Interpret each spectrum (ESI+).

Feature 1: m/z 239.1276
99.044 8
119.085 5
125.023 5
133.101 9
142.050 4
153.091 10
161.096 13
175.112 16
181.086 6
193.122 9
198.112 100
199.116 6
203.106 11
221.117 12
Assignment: Likely formula C13H18O4 ([M+H]+, ion C13H19O4+). Much of the strong signal is not assigned to this ion. RT 241 s.

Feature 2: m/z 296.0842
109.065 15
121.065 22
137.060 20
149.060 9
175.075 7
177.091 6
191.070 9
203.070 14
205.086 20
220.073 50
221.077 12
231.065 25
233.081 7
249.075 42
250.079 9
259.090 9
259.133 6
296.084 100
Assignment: Likely formula C14H14O7 ([M+H]+, ion C14H15O7+). The selected precursor is its M+1 isotope peak. Estimated probability 0.73. RT 241 s.

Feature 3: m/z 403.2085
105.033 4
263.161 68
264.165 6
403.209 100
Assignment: Likely formula C21H32O6 ([M+Na]+, ion C21H32NaO6+). Estimated probability 0.84. RT 241 s.
Ranked candidates for C21H32O6 [M+Na]+: 0.14 Tricycloalterfurene C, CC(=CC1CC2(C)OC3=C(CC2O1)C(=O)CCC3O)CCC(O)C(C)(C)O; 0.13 Tricycloalterfurene D, CC(=CC1CC2(C)OC3=C(CC2O1)C(=O)C(O)CC3)CCC(O)C(C)(C)O; 0.06 CC1CC(=O)C2=C(O1)OC1(C)CCC3(O)C(C)(C)C(O)CC(O)C3(C)C1C2; 0.67 other
Peaks: m/z 105.033 C7H5O+; m/z 263.161 C14H24NaO3+ loss of C7H8O3; m/z 403.209 precursor

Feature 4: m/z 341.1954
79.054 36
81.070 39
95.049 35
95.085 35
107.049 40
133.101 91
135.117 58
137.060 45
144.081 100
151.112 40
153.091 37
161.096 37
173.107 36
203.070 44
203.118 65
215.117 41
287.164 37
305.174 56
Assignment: The ion is C18H29O6+. Estimated probability 0.98. RT 242 s.
Peaks: m/z 79.054 C6H7+; m/z 81.070 C6H9+; m/z 95.049 C6H7O+; m/z 95.085 C7H11+; m/z 107.049 C7H7O+; m/z 133.101 C10H13+; m/z 135.117 C10H15+; m/z 137.060 C8H9O2+; m/z 151.112 C10H15O+ loss of C8H14O5; m/z 153.091 C9H13O2+ loss of C9H16O4; m/z 161.096 C11H13O+ loss of C7H16O5; m/z 287.164 C18H23O3+ loss of 3 H2O; m/z 305.174 C18H25O4+ loss of 2 H2O

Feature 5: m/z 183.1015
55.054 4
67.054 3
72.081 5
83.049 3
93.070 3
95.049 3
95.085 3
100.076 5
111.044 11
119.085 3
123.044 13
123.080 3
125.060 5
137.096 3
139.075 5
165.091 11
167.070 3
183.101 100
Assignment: Likely formula C10H14O3 ([M+H]+, ion C10H15O3+). Estimated probability 0.86. RT 243 s.
Peaks: m/z 55.054 C4H7+ loss of C6H8O3; m/z 67.054 C5H7+ loss of C5H8O3; m/z 83.049 C5H7O+ loss of C5H8O2; m/z 93.070 C7H9+ loss of C3H6O3; m/z 95.049 C6H7O+ loss of C4H8O2; m/z 95.085 C7H11+ loss of C3H4O3; m/z 111.044 C6H7O2+ loss of C4H8O; m/z 119.085 C9H11+ loss of CH2O2 + H2O; m/z 123.044 C7H7O2+ loss of C3H8O; m/z 123.080 C8H11O+ loss of C2H4O2; m/z 125.060 C7H9O2+ loss of C3H6O; m/z 137.096 C9H13O+ loss of CH2O2; m/z 139.075 C8H11O2+ loss of C2H4O; m/z 165.091 C10H13O2+ loss of H2O; m/z 167.070 C9H11O3+ loss of CH4; m/z 183.101 precursor

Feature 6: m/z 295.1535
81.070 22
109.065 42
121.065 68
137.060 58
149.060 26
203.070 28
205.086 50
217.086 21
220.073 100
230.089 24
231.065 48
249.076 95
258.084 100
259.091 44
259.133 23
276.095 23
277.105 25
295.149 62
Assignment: Ion formula probably C16H23O5+. Estimated probability 0.63. RT 244 s.
Peaks: m/z 81.070 C6H9+; m/z 109.065 C7H9O+ loss of C9H14O4; m/z 121.065 C8H9O+ loss of C8H14O4; m/z 137.060 C8H9O2+ loss of C8H14O3; m/z 149.060 C9H9O2+ loss of C7H14O3; m/z 205.086 C12H13O3+ loss of C4H10O2; m/z 217.086 C13H13O3+ loss of C3H10O2; m/z 220.073 C12H12O4+•; m/z 259.133 C16H19O3+ loss of 2 H2O

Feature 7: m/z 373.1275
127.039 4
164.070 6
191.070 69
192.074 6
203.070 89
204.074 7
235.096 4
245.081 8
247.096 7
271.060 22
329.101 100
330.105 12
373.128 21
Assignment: Ion formula probably C20H21O7+. Estimated probability 0.66. RT 244 s.
Peaks: m/z 127.039 C6H7O3+; m/z 191.070 C11H11O3+ loss of C9H10O4; m/z 203.070 C12H11O3+ loss of C8H10O4; m/z 235.096 C13H15O4+ loss of C7H6O3; m/z 245.081 C14H13O4+ loss of C6H8O3; m/z 247.096 C14H15O4+ loss of C6H6O3; m/z 271.060 C15H11O5+ loss of C5H10O2; m/z 329.101 C18H17O6+ loss of C2H4O; m/z 373.128 precursor

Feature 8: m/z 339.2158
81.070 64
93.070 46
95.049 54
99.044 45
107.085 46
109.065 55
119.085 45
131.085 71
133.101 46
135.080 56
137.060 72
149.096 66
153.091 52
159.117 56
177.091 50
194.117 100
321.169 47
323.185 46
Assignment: Ion formula probably C19H31O5+. A better scan would help confirm this. Estimated probability 0.89. RT 244 s.
Peaks: m/z 81.070 C6H9+; m/z 93.070 C7H9+; m/z 95.049 C6H7O+; m/z 99.044 C5H7O2+; m/z 107.085 C8H11+; m/z 109.065 C7H9O+; m/z 119.085 C9H11+; m/z 131.085 C10H11+; m/z 133.101 C10H13+; m/z 135.080 C9H11O+; m/z 137.060 C8H9O2+; m/z 149.096 C10H13O+ loss of C9H18O4; m/z 153.091 C9H13O2+ loss of C10H18O3; m/z 159.117 C12H15+ loss of C7H16O5; m/z 177.091 C11H13O2+ loss of C8H18O3; m/z 323.185 C18H27O5+ loss of CH4

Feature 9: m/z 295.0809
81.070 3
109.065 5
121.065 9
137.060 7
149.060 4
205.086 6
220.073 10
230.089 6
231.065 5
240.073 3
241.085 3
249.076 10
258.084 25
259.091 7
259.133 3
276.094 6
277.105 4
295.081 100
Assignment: Likely formula C14H14O7 ([M+H]+, ion C14H15O7+). A better scan would help confirm this. Estimated probability 0.91. RT 244 s.
Peaks: m/z 81.070 C6H9+; m/z 109.065 C7H9O+ loss of C7H6O6; m/z 121.065 C8H9O+ loss of C6H6O6; m/z 137.060 C8H9O2+ loss of C6H6O5; m/z 149.060 C9H9O2+ loss of C5H6O5; m/z 205.086 C12H13O3+ loss of C2H2O4; m/z 220.073 C12H12O4+•; m/z 231.065 C13H11O4+ loss of CH2O2 + H2O; m/z 249.076 C13H13O5+ loss of CH2O2; m/z 295.081 precursor

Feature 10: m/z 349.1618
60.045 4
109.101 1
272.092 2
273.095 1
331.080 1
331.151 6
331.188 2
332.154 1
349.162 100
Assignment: Ion formula probably C17H26NaO6+. RT 245 s.

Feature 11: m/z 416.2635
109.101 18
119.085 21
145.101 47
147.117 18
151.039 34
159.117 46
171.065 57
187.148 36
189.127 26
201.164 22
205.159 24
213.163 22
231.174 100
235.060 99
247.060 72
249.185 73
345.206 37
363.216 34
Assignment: Likely formula C21H34O7 ([M+NH4]+, ion C21H38NO7+). Estimated probability 0.87. RT 246 s.
Peaks: m/z 109.101 C8H13+; m/z 119.085 C9H11+; m/z 145.101 C11H13+; m/z 147.117 C11H15+; m/z 151.039 C8H7O3+; m/z 159.117 C12H15+; m/z 171.065 C8H11O4+; m/z 187.148 C14H19+; m/z 189.127 C13H17O+; m/z 201.164 C15H21+; m/z 205.159 C14H21O+; m/z 213.163 C16H21+; m/z 249.185 C16H25O2+ loss of C5H13NO5; m/z 345.206 C21H29O4+ loss of H9NO3; m/z 363.216 C21H31O5+ loss of 2 H2O + NH3

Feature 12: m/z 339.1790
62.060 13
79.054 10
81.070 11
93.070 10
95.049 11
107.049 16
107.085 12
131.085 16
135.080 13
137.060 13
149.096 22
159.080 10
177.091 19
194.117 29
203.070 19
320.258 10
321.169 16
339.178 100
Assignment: The ion is C18H27O6+. Estimated probability 0.98. RT 246 s.
Peaks: m/z 79.054 C6H7+; m/z 81.070 C6H9+; m/z 93.070 C7H9+; m/z 95.049 C6H7O+; m/z 107.049 C7H7O+; m/z 107.085 C8H11+; m/z 131.085 C10H11+; m/z 135.080 C9H11O+; m/z 137.060 C8H9O2+; m/z 149.096 C10H13O+ loss of C8H14O5; m/z 159.080 C11H11O+ loss of C7H16O5; m/z 177.091 C11H13O2+ loss of C7H14O4; m/z 321.169 C18H25O5+ loss of H2O; m/z 339.178 precursor

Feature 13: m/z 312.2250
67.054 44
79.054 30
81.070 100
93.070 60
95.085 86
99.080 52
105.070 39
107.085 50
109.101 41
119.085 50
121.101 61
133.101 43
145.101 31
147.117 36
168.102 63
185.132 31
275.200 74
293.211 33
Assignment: Ion formula probably C18H31O4+. The selected precursor is its M+1 isotope peak. Estimated probability 0.89. RT 247 s.

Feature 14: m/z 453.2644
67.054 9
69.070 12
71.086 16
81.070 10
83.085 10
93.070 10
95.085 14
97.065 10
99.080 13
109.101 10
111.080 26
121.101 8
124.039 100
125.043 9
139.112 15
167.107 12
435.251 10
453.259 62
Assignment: Fragments with one fitting formula: 139.112 C9H15O+, 124.039 C6H6NO2+, 111.080 C7H11O+, 109.101 C8H13+, 99.080 C6H11O+, 97.065 C6H9O+, 95.085 C7H11+, 93.070 C7H9+, 83.085 C6H11+, 81.070 C6H9+, 71.086 C5H11+, 69.070 C5H9+, 67.054 C5H7+. No confident formula. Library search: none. RT 247 s.

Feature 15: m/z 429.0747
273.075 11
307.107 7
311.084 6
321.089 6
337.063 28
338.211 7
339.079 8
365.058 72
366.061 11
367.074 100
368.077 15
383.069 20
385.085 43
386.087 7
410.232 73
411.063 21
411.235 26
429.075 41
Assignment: Likely formula C20H16N2O7S ([M+H]+, ion C20H17N2O7S+). Estimated probability 0.75. RT 247 s.
Peaks: m/z 273.075 C15H13O5+ loss of C5H4N2O2S; m/z 307.107 C18H15N2O3+ loss of C2H2O4S; m/z 311.084 C17H15N2O2S+ loss of C3H2O5; m/z 337.063 C18H13N2O3S+ loss of C2H4O4; m/z 339.079 C18H15N2O3S+ loss of C2H2O4; m/z 365.058 C19H13N2O4S+ loss of CH2O2 + H2O; m/z 367.074 C19H15N2O4S+ loss of CH2O3; m/z 383.069 C19H15N2O5S+ loss of CH2O2; m/z 385.085 C19H17N2O5S+ loss of CO2; m/z 411.063 C20H15N2O6S+ loss of H2O; m/z 429.075 precursor

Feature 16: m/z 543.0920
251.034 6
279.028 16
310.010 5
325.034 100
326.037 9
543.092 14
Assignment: Candidate ion formulas, none certain: C29H19O11+ 0.88. If right, neutral C29H18O11, [M+H]+. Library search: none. RT 248 s.

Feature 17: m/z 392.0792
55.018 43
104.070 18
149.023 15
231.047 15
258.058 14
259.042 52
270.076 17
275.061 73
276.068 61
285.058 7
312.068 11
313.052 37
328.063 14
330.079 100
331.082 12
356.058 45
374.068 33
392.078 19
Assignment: Reads as metal adduct ion. Estimated probability 0.50. RT 249 s.

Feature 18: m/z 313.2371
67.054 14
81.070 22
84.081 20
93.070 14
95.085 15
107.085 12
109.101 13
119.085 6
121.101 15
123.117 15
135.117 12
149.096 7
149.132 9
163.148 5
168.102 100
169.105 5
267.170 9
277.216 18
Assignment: Precursor loses 2 H2O to 277.216. Fragments with one fitting formula: 163.148 C12H19+, 149.132 C11H17+, 135.117 C10H15+, 123.117 C9H15+, 109.101 C8H13+, 107.085 C8H11+, 95.085 C7H11+, 93.070 C7H9+, 84.081 C5H10N+, 81.070 C6H9+, 67.054 C5H7+. Often a marker: 84.081 (lysine or pipecolate immonium); isomers are possible. No confident formula. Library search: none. RT 249 s.

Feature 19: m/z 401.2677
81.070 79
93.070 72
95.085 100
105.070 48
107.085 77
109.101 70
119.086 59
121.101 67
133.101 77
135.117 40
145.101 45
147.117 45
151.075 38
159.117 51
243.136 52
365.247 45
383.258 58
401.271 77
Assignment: Precursor loses H2O to 383.258, 2 H2O to 365.247. Fragments with one fitting formula: 159.117 C12H15+, 147.117 C11H15+, 145.101 C11H13+, 135.117 C10H15+, 133.101 C10H13+, 119.086 C9H11+, 109.101 C8H13+, 107.085 C8H11+, 105.070 C8H9+, 95.085 C7H11+, 93.070 C7H9+, 81.070 C6H9+. No confident formula. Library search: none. RT 249 s.

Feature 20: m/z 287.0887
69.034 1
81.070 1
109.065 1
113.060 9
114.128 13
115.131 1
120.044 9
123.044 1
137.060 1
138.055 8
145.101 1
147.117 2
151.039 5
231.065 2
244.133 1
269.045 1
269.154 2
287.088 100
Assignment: Ion formula probably C14H16NaO5+. A better scan would help confirm this. RT 250 s.

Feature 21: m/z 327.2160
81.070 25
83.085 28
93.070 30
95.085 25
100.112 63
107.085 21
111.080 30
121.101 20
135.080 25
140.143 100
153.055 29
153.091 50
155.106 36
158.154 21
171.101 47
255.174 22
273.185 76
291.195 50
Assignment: The ion is C18H31O5+. Estimated probability 1.00. RT 250 s.
Peaks: m/z 81.070 C6H9+; m/z 83.085 C6H11+; m/z 93.070 C7H9+; m/z 95.085 C7H11+; m/z 107.085 C8H11+; m/z 111.080 C7H11O+; m/z 135.080 C9H11O+ loss of C9H20O4; m/z 153.055 C8H9O3+ loss of C10H22O2; m/z 153.091 C9H13O2+ loss of C9H18O3; m/z 155.106 C9H15O2+ loss of C9H16O3; m/z 171.101 C9H15O3+ loss of C9H16O2; m/z 255.174 C18H23O+ loss of H8O4; m/z 273.185 C18H25O2+ loss of 3 H2O; m/z 291.195 C18H27O3+ loss of 2 H2O

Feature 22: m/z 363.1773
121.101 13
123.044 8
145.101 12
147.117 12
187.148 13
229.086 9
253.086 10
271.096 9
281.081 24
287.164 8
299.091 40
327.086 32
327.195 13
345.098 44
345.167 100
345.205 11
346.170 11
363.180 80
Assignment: Precursor loses H2O to 345.167. Fragments with one fitting formula: 147.117 C11H15+, 145.101 C11H13+, 123.044 C7H7O2+. No confident formula. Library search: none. RT 250 s.

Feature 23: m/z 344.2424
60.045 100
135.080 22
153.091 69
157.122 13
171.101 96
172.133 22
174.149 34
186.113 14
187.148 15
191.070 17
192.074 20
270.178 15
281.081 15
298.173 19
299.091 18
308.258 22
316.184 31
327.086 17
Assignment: Ion formula probably C18H34NO5+. Estimated probability 0.63. RT 251 s.
Peaks: m/z 60.045 C2H6NO+; m/z 135.080 C9H11O+; m/z 153.091 C9H13O2+ loss of C9H21NO3; m/z 157.122 C9H17O2+ loss of C9H17NO3; m/z 171.101 C9H15O3+ loss of C9H19NO2; m/z 172.133 C9H18NO2+ loss of C9H16O3; m/z 174.149 C9H20NO2+ loss of C9H14O3; m/z 186.113 C9H16NO3+ loss of C9H18O2; m/z 187.148 C14H19+ loss of C4H15NO5

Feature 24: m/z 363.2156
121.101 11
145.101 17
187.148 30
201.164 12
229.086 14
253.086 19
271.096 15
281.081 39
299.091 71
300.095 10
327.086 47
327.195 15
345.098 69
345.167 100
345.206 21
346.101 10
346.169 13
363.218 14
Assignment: Ion formula probably C21H31O5+. A better scan would help confirm this. Much of the strong signal is not assigned to this ion. RT 253 s.

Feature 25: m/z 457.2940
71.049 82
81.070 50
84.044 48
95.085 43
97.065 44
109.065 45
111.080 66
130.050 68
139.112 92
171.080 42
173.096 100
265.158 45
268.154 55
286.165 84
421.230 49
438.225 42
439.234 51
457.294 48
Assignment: The ion is C28H41O5+. A better scan would help confirm this. Estimated probability 0.92. RT 253 s.
Peaks: m/z 71.049 C4H7O+; m/z 81.070 C6H9+; m/z 95.085 C7H11+; m/z 97.065 C6H9O+; m/z 109.065 C7H9O+; m/z 111.080 C7H11O+; m/z 139.112 C9H15O+; m/z 171.080 C12H11O+; m/z 173.096 C12H13O+; m/z 265.158 C19H21O+ loss of C9H20O4; m/z 457.294 precursor

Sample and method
Species: Alternaria
Acquired on: Q Exactive
Extract: ethyl acetate
Material: fungal culture extract
Method: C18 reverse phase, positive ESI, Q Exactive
Time: 3 weeks
Study: Chemical and Genetic Fungal Diversity
Repository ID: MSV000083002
